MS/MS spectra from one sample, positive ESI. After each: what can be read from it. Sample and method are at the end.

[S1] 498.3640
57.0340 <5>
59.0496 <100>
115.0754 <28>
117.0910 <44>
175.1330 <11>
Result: Likely formula C24H48O9 ([M+NH4]+, ion C24H52NO9+). Likely class: Organooxygen compounds. Estimated probability 0.88. Eluted at 3.2 min.
Peaks:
- 57.0340 C3H5O+
- 59.0496 C3H7O+
- 115.0754 C6H11O2+
- 117.0910 C6H13O2+
- 175.1330 C9H19O3+

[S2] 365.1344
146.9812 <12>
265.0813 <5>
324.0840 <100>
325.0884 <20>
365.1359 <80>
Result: Ion formula probably C20H22NaO5+. A better scan would help confirm this. Some main peaks are unassigned, so the spectrum may be mixed. Eluted at 3.2 min.

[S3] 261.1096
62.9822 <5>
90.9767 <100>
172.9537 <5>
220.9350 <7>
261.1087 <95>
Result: Reads as inorganic or metal-containing ion. Estimated probability 0.80. Eluted at 3.2 min.

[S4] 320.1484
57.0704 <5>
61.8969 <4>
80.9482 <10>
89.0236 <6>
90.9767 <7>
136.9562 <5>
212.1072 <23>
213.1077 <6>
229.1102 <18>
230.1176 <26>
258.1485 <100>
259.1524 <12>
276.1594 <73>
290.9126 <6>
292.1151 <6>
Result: Ion formula probably C17H22NO5+. Estimated probability 0.76. Eluted at 3.2 min.
Peaks:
- 57.0704 C4H9+
- 89.0236 C3H5O3+
- 212.1072 C14H14NO+ (C3H8O4 lost)
- 229.1102 C14H15NO2+•
- 230.1176 C14H16NO2+ (C3H6O3 lost)
- 258.1485 C16H20NO2+ (CH2O3 lost)
- 276.1594 C16H22NO3+ (CO2 lost)

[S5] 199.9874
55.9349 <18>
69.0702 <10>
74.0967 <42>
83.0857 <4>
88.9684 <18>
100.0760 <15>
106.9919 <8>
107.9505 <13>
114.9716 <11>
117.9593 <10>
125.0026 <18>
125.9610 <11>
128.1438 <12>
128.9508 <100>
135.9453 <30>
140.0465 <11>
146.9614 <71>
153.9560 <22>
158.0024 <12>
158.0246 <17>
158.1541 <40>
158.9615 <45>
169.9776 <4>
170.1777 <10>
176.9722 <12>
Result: Likely iron adduct ion: FeC5H8N2O3+. Estimated probability 0.93. Eluted at 3.2 min.

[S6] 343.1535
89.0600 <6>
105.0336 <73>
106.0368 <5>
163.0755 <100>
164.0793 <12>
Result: [M+H]+ of C20H22O5; best candidate, uncertain: Di(propylene glycol) dibenzoate, CC(COCC(C)OC(=O)c1ccccc1)OC(=O)c1ccccc1. Likely class: Benzene and substituted derivatives. Estimated probability 0.61. Eluted at 3.2 min.
Peaks:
- 105.0336 C7H5O+
- 163.0755 C10H11O2+ (C10H12O3 lost)
Chance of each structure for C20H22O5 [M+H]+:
- Di(propylene glycol) dibenzoate, CC(COCC(C)OC(=O)c1ccccc1)OC(=O)c1ccccc1, p=0.61
- 2-(2-benzoyloxypropoxy)propyl benzoate, CC(COC(=O)c1ccccc1)OCC(C)OC(=O)c1ccccc1, p=0.11
- 3-(3-benzoyloxypropoxy)propyl benzoate, O=C(OCCCOCCCOC(=O)c1ccccc1)c1ccccc1, p=0.10
- 2-(1-benzoyloxypropan-2-yloxy)propyl benzoate, CC(COC(=O)c1ccccc1)OC(C)COC(=O)c1ccccc1, p=0.09
- not listed, p=0.09

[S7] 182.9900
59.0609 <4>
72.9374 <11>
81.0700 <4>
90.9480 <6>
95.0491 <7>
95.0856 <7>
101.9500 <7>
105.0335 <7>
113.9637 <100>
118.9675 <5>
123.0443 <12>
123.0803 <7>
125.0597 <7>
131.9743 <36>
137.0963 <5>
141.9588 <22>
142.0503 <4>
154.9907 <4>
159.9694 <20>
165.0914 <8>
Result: Reads as inorganic or metal-containing ion. A better scan would help confirm this. Estimated probability 0.78. Eluted at 3.2 min.

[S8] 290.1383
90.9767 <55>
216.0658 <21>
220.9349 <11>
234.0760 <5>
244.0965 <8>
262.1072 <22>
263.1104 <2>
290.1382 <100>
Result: Likely formula C16H19NO4 ([M+H]+, ion C16H20NO4+). Eluted at 3.3 min.

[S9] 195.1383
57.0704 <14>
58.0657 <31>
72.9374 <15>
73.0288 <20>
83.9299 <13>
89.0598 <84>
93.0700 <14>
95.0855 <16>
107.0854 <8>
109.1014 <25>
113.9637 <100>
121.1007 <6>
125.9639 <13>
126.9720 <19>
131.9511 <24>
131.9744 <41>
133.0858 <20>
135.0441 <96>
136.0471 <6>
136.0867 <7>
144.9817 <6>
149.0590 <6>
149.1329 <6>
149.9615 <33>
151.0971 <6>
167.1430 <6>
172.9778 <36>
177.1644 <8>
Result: Likely formula C12H18O2 ([M+H]+, ion C12H19O2+). Some main peaks are unassigned, so the spectrum may be mixed. Eluted at 3.3 min.

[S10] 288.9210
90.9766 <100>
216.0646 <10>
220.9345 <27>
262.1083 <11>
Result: Reads as inorganic or metal-containing ion. Estimated probability 0.80. Eluted at 3.3 min.

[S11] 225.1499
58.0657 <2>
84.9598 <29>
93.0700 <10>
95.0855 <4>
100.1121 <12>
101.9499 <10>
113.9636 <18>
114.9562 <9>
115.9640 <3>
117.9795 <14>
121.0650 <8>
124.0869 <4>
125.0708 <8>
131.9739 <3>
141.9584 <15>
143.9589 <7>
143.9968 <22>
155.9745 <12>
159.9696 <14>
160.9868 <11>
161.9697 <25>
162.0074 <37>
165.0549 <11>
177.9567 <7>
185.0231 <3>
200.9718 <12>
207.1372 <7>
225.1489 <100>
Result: Ion formula C13H21O3+; adduct and structure open. A better scan would help confirm this. Some main peaks are unassigned, so the spectrum may be mixed. Eluted at 3.3 min.

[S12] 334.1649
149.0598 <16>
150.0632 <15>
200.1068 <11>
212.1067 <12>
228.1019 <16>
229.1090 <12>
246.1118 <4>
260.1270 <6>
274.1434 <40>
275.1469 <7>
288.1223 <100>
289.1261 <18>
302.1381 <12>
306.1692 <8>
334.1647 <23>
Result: Likely formula C18H23NO5 ([M+H]+, ion C18H24NO5+). Estimated probability 0.88. Eluted at 3.3 min.
Peaks:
- 149.0598 C9H9O2+ (C9H15NO3 lost)
- 200.1068 C13H14NO+ (C5H10O4 lost)
- 212.1067 C14H14NO+ (C4H10O4 lost)
- 228.1019 C14H14NO2+ (C4H10O3 lost)
- 229.1090 C14H15NO2+•
- 246.1118 C14H16NO3+ (C4H8O2 lost)
- 260.1270 C15H18NO3+ (C3H6O2 lost)
- 274.1434 C16H20NO3+ (C2H4O2 lost)
- 288.1223 C16H18NO4+ (C2H6O lost)
- 302.1381 C17H20NO4+ (CH4O lost)
- 306.1692 C17H24NO4+ (CO lost)
- 334.1647 C18H24NO5+ precursor

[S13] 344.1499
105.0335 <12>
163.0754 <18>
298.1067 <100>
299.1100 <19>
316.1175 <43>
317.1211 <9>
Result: Likely formula C19H21NO5 ([M+H]+, ion C19H22NO5+). Estimated probability 0.83. Eluted at 3.3 min.
Peaks:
- 105.0335 C7H5O+
- 163.0754 C10H11O2+ (C9H11NO3 lost)
- 298.1067 C17H16NO4+ (C2H6O lost)
- 316.1175 C17H18NO5+ (C2H4 lost)

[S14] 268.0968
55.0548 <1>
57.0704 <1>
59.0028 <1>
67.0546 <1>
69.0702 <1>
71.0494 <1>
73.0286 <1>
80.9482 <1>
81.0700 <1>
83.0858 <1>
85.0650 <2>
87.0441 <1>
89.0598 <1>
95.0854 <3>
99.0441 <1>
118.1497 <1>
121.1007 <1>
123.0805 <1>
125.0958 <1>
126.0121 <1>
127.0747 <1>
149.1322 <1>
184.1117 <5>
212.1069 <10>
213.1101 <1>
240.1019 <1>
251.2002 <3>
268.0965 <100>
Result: Ion formula C16H14NO3+; adduct and structure open. Likely class: Coumarins and derivatives. Estimated probability 0.94. Eluted at 3.3 min.
Peaks:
- 55.0548 C4H7+
- 67.0546 C5H7+
- 71.0494 C4H7O+ (C12H7NO2 lost)
- 73.0286 C3H5O2+ (C13H9NO lost)
- 81.0700 C6H9+ (C10H5NO3 lost)
- 87.0441 C4H7O2+ (C12H7NO lost)
- 99.0441 C5H7O2+ (C11H7NO lost)
- 184.1117 C13H14N+ (C3O3 lost)
- 212.1069 C14H14NO+ (C2O2 lost)
- 240.1019 C15H14NO2+ (CO lost)
- 268.0965 C16H14NO3+ precursor
Chance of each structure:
- Coumarin 343, O=C(O)c1cc2cc3c4c(c2oc1=O)CCCN4CCC3 as [M+H-H2O]+, p=0.30
- Cc1cc(=O)oc2c1c(=O)n1c3c(cccc23)CCC1 as [M+H]+, p=0.05
- not listed, p=0.65

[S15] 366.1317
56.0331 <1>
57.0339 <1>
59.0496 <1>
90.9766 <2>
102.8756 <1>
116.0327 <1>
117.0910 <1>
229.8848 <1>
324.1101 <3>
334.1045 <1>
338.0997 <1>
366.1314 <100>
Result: Ion formula probably C19H21NNaO5+. Eluted at 3.3 min.

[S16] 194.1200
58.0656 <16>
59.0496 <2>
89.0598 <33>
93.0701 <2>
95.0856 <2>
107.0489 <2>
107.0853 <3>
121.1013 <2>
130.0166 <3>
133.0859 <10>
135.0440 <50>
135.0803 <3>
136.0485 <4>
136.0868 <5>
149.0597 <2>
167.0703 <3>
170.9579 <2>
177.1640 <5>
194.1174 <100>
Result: Likely formula C11H15NO2 ([M+H]+, ion C11H16NO2+). Estimated probability 0.84. Eluted at 3.3 min.
Peaks:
- 58.0656 C3H8N+ (C8H8O2 lost)
- 59.0496 C3H7O+ (C8H9NO lost)
- 93.0701 C7H9+ (C4H7NO2 lost)
- 95.0856 C7H11+ (C4H5NO2 lost)
- 107.0489 C7H7O+ (C4H9NO lost)
- 107.0853 C8H11+ (C3H5NO2 lost)
- 121.1013 C9H13+ (C2H3NO2 lost)
- 135.0440 C8H7O2+ (C3H9N lost)
- 135.0803 C9H11O+ (C2H5NO lost)
- 149.0597 C9H9O2+ (C2H7N lost)
- 194.1174 C11H16NO2+ precursor

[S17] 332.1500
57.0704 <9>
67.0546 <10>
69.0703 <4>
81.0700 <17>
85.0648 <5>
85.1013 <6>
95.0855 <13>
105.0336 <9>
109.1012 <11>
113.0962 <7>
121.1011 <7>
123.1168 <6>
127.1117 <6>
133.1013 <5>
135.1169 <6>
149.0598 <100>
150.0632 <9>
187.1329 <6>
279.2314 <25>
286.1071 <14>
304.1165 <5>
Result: Ion formula C18H22NO5+; adduct and structure open. Estimated probability 0.90. Eluted at 3.4 min.
Peaks:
- 57.0704 C4H9+
- 67.0546 C5H7+
- 69.0703 C5H9+
- 81.0700 C6H9+
- 85.0648 C5H9O+
- 85.1013 C6H13+
- 95.0855 C7H11+
- 105.0336 C7H5O+
- 109.1012 C8H13+
- 113.0962 C7H13O+
- 121.1011 C9H13+
- 123.1168 C9H15+
- 127.1117 C8H15O+
- 133.1013 C10H13+ (C8H9NO5 lost)
- 135.1169 C10H15+ (C8H7NO5 lost)
- 149.0598 C9H9O2+ (C9H13NO3 lost)
- 286.1071 C16H16NO4+ (C2H6O lost)
- 304.1165 C16H18NO5+ (C2H4 lost)
Chance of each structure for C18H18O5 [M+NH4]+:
- Diethylene glycol dibenzoate, O=C(OCCOCCOC(=O)c1ccccc1)c1ccccc1, p=0.27
- not listed, p=0.73

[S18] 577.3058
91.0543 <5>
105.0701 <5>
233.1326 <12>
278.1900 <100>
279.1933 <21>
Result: Ion formula probably C28H47O12+. What was isolated is the M+2 isotope of that ion. Eluted at 3.4 min.

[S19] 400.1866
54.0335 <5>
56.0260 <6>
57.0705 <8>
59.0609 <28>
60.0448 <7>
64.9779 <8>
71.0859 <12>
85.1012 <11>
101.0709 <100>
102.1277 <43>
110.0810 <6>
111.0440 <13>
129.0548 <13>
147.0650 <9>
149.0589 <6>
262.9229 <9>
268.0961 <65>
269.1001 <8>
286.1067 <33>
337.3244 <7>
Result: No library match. Tentative formulas, best first: C21H26N3O5+ (86% of fragment height). The first would be C21H25N3O5 as [M+H]+. If C21H26N3O5+: peaks explained: 286.1067 C16H16NO4+, 268.0961 C16H14NO3+, 149.0589 C9H9O2+, 147.0650 C6H11O4+, 129.0548 C6H9O3+, 111.0440 C6H7O2+, 102.1277 C6H16N+, 101.0709 C4H9N2O+, 85.1012 C6H13+, 71.0859 C5H11+, 60.0448 C2H6NO+, 59.0609 C2H7N2+, 57.0705 C4H9+, 54.0335 C3H4N+. Eluted at 3.4 min.

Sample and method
Species: Homo sapiens
Acquired on: Q Exactive
Sample: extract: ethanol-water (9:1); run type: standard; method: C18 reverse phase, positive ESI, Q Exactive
